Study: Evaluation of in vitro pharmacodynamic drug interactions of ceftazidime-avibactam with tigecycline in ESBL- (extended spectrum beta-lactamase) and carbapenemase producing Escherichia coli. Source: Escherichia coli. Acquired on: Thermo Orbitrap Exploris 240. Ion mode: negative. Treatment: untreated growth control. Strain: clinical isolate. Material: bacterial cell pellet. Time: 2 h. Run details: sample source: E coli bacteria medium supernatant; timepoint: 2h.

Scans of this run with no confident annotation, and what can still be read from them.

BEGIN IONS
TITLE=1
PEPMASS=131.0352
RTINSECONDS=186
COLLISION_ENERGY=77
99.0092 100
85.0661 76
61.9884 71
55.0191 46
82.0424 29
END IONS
Composition C5H7O4-; not identified further.

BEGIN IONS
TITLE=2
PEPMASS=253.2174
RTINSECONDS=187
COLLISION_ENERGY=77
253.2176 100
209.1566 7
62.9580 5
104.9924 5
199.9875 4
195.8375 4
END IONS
Composition C16H29O2-; not identified further. Possibly formed in the source.

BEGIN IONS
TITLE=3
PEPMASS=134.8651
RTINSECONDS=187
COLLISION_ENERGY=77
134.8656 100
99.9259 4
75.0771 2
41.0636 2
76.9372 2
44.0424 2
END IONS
Likely inorganic or metal-containing ion. A better scan would help confirm this. Confidence 0.78. The spectrum may be mixed.

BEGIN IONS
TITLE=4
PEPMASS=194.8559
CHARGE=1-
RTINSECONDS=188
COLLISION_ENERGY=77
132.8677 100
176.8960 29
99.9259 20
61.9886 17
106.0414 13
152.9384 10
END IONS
Likely inorganic or metal-containing ion. Confidence 0.80.

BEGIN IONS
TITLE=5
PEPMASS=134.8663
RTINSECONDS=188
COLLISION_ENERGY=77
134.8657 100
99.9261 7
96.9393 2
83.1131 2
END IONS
Likely inorganic or metal-containing ion. A better scan would help confirm this. Confidence 0.78. The spectrum may be mixed.

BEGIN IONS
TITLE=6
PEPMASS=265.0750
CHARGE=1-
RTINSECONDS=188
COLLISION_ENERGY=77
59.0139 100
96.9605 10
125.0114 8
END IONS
Likely formula C10H18O6S ([M-H]-, ion C10H17O6S-). Confidence 0.75.
Assigned peaks: 96.9605 HO4S- | 59.0139 C2H3O2-

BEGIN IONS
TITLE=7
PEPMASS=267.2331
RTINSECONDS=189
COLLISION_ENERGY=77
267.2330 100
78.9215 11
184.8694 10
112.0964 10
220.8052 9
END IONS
Tentative composition C17H31O2-.

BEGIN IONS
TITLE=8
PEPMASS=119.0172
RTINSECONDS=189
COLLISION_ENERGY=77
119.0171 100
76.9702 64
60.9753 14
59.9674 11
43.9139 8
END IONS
Tentative composition C4H7O2S-. Confidence 0.51.
Assigned peaks: 119.0171 C4H7O2S- precursor | 76.9702 CHO2S- (C3H6 lost) | 60.9753 CHOS- (C3H6O lost)

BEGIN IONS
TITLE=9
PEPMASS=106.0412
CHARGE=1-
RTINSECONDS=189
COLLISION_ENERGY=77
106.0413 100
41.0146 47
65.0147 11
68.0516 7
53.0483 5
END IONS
Likely formula C5H5N3 ([M-H]-, ion C5H4N3-). Confidence 0.89.
Assigned peaks: 106.0413 C5H4N3- precursor | 65.0147 C3HN2- (C2H3N lost)

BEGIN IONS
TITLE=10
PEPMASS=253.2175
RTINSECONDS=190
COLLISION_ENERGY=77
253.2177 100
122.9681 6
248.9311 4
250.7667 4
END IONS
Composition C16H29O2-; not identified further. Possibly formed in the source.

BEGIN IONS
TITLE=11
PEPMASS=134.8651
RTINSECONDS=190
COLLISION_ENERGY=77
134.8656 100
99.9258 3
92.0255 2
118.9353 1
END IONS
Likely inorganic or metal-containing ion. A better scan would help confirm this. Confidence 0.78. The spectrum may be mixed.

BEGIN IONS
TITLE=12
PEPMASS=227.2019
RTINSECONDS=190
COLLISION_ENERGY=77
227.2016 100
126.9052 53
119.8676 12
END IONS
Composition C14H27O2-; not identified further. A better scan would help confirm this.

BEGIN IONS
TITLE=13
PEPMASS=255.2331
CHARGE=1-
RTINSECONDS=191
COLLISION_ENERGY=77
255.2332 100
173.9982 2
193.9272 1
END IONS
Tentative composition C16H31O2-. A better scan would help confirm this.

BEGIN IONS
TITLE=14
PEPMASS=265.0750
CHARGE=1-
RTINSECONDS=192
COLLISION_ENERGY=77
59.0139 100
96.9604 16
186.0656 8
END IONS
Likely formula C10H18O6S ([M-H]-, ion C10H17O6S-). A better scan would help confirm this. Confidence 0.74.
Assigned peaks: 96.9604 HO4S- | 59.0139 C2H3O2-

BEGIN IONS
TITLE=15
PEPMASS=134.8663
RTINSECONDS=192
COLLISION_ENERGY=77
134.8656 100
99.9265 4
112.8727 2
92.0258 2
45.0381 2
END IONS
Likely inorganic or metal-containing ion. A better scan would help confirm this. Confidence 0.78. The spectrum may be mixed.

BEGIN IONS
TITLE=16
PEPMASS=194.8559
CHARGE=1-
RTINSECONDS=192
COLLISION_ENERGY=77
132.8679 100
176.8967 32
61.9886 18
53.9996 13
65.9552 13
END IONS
Likely inorganic or metal-containing ion. Confidence 0.80.

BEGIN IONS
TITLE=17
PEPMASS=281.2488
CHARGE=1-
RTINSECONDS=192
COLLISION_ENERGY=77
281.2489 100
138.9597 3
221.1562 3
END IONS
Tentative composition C18H33O2-. A better scan would help confirm this.

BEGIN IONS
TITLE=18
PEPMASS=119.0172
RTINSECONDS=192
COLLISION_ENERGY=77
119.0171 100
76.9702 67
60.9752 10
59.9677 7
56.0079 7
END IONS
Tentative composition C4H7O2S-. Confidence 0.51.
Assigned peaks: 119.0171 C4H7O2S- precursor | 76.9702 CHO2S- (C3H6 lost) | 60.9752 CHOS- (C3H6O lost)

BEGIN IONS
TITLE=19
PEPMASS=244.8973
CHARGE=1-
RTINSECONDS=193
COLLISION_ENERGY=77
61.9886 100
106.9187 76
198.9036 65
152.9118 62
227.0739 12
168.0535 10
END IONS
Likely inorganic or metal-containing ion. Confidence 0.80.
